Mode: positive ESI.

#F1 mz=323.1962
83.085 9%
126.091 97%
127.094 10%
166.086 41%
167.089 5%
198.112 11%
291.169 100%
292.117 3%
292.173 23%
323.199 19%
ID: Likely formula C17H26N2O4 ([M+H]+, ion C17H27N2O4+). Estimated probability 0.74. RT = 328 s.
Annotated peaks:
83.085 C6H11+
126.091 C7H12NO+ (C10H15NO3 lost)
166.086 C9H12NO2+ (C8H15NO2 lost)
198.112 C10H16NO3+ (C7H11NO lost)
291.169 C16H23N2O3+ (CH4O lost)

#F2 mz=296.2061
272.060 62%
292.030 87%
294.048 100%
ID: Ion formula C13H30NO6+; adduct and structure open. This scan alone may not settle the call. RT = 384 s

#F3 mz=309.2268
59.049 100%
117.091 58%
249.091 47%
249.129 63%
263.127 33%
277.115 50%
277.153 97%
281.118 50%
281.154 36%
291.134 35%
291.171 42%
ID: Tentatively PPG (5), CC(O)COC(C)COC(C)COC(C)COC(C)CO (C15H32O6, [M+H]+). RT = 301 s

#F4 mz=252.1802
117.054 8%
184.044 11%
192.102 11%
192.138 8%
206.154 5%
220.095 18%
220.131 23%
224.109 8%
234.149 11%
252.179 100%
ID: Best ion formula, uncertain: C11H26NO5+. RT = 380 s

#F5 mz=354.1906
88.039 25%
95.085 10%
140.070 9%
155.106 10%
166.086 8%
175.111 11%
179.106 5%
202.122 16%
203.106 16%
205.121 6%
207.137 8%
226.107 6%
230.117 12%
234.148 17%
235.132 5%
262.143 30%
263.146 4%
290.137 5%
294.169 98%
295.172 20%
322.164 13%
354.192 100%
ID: Tentative formulas, best first: C18H28NO6+ (89% of fragment height). Under C18H28NO6+: assigned ions: 322.164 C17H24NO5+, 294.169 C16H24NO4+, 290.137 C16H20NO4+, 262.143 C15H20NO3+, 235.132 C14H19O3+, 234.148 C14H20NO2+, 226.107 C11H16NO4+, 207.137 C13H19O2+, 205.121 C13H17O2+, 203.106 C13H15O2+, 202.122 C13H16NO+, 179.106 C11H15O2+, 175.111 C12H15O+, 166.086 C9H12NO2+, 155.106 C9H15O2+, 95.085 C7H11+. Neutral losses: CH4O to 322.164, C2H4O2 to 294.169. RT = 293 s

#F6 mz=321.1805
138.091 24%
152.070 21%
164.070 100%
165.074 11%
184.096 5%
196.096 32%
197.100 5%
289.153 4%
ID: Ion formula C17H25N2O4+; adduct and structure open. This scan alone may not settle the call. Estimated probability 0.94. RT = 311 s.
Annotated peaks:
138.091 C8H12NO+ (C9H13NO3 lost)
152.070 C8H10NO2+ (C9H15NO2 lost)
164.070 C9H10NO2+ (C8H15NO2 lost)
184.096 C9H14NO3+ (C8H11NO lost)
196.096 C10H14NO3+ (C7H11NO lost)

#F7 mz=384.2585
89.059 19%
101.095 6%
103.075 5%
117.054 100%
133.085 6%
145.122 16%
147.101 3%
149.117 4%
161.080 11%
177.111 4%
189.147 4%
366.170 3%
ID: Likely CCCCOCCOCCOCCOCCOCCOCC(=O)OC (C17H34O8, [M+NH4]+). Estimated probability 0.74. RT = 400 s.
Possible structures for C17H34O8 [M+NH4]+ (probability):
CCCCOCCOCCOCCOCCOCCOCC(=O)OC 0.74
not listed 0.26
Annotated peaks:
89.059 C4H9O2+
101.095 C6H13O+
103.075 C5H11O2+
117.054 C5H9O3+
133.085 C6H13O3+
145.122 C8H17O2+
149.117 C7H17O3+
161.080 C7H13O4+
177.111 C8H17O4+
189.147 C10H21O3+ (C7H17NO5 lost)

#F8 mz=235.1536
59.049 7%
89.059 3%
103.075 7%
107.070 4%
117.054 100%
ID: [M+H]+ of C11H22O5; a weak lead is methyl 2-[2-(2-butoxyethoxy)ethoxy]acetate, CCCCOCCOCCOCC(=O)OC or something close to it. Estimated probability 0.51. RT = 378 s.
Possible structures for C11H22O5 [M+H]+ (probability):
methyl 2-[2-(2-butoxyethoxy)ethoxy]acetate, CCCCOCCOCCOCC(=O)OC 0.38
not listed 0.62
Annotated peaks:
59.049 C3H7O+ (C8H16O4 lost)
103.075 C5H11O2+ (C6H12O3 lost)
107.070 C4H11O3+ (C7H12O2 lost)
117.054 C5H9O3+ (C6H14O2 lost)

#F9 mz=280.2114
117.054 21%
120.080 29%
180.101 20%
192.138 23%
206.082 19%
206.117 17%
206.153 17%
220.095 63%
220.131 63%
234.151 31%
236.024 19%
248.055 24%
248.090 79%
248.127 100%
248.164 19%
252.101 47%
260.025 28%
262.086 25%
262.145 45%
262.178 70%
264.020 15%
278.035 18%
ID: Unassigned. RT = 379 s

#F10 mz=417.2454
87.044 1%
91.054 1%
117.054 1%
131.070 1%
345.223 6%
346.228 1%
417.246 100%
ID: Likely formula C19H38O8 ([M+Na]+, ion C19H38NaO8+). This scan alone may not settle the call. Estimated probability 0.79. RT = 416 s.
Possible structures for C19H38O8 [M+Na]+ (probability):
CCCCCCOCCOCCOCCOCCOCCOCCC(=O)O 0.11
not listed 0.89
Annotated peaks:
87.044 C4H7O2+
91.054 C7H7+
117.054 C5H9O3+
131.070 C6H11O3+
345.223 C16H34NaO6+ (C3H4O2 lost)
417.246 C19H38NaO8+ (precursor)

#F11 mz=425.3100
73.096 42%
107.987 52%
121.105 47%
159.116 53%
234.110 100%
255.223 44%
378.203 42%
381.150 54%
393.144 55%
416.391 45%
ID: Ion formula C21H45O8+; adduct and structure open. This scan alone may not settle the call. RT = 383 s

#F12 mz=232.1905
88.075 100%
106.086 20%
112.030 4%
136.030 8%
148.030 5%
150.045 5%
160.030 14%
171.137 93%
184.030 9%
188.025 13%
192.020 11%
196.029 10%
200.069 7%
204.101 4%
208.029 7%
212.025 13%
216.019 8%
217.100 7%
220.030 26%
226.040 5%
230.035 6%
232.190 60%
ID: Best ion formula, uncertain: C12H26NO3+. The call may need more than this one scan. Estimated probability 0.77. RT = 327 s.
Possible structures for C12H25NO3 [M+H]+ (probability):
N,N-bis(2-hydroxyethyl)octanamide, CCCCCCCC(=O)N(CCO)CCO 0.31
not listed 0.69
Annotated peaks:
88.075 C4H10NO+ (C8H16O2 lost)
106.086 C4H12NO2+ (C8H14O lost)
171.137 C10H19O2+ (C2H7NO lost)
232.190 C12H26NO3+ (precursor)

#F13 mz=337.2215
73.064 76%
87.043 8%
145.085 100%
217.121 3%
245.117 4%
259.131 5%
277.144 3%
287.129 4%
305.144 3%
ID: Tentative formulas, best first: C16H33O7+ (46% of fragment height). The first would be C16H32O7 as [M+H]+. Under C16H33O7+: main product ions: 145.085 C7H13O3+, 87.043 C4H7O2+, 73.064 C4H9O+. RT = 373 s

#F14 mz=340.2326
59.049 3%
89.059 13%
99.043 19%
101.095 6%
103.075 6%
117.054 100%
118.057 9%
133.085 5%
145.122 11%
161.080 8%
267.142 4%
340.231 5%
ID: Likely CCCCOCCOCCOCCOCCOCC(=O)OC (C15H30O7, [M+NH4]+). Estimated probability 0.72. RT = 391 s.
Possible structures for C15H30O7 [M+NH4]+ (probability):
CCCCOCCOCCOCCOCCOCC(=O)OC 0.72
not listed 0.28
Annotated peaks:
89.059 C4H9O2+
99.043 C5H7O2+
101.095 C6H13O+
103.075 C5H11O2+
117.054 C5H9O3+
133.085 C6H13O3+
145.122 C8H17O2+ (C7H17NO5 lost)
161.080 C7H13O4+ (C8H21NO3 lost)
340.231 C15H34NO7+ (precursor)

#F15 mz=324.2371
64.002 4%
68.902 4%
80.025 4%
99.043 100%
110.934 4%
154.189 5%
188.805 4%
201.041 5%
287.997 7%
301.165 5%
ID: Likely formula C15H30O6 ([M+NH4]+, ion C15H34NO6+). This scan alone may not settle the call. Estimated probability 0.88. RT = 386 s.
Annotated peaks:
99.043 C5H7O2+

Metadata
Source given for the study: environmental samples
MS platform: LTQ Orbitrap Elite
Setting: pier ocean water
Site: Imperial Beach
Extract: PPL solid-phase extraction
Latitude and longitude as deposited: 32.58 N, 117.14 W
Material: seawater or river water
Method: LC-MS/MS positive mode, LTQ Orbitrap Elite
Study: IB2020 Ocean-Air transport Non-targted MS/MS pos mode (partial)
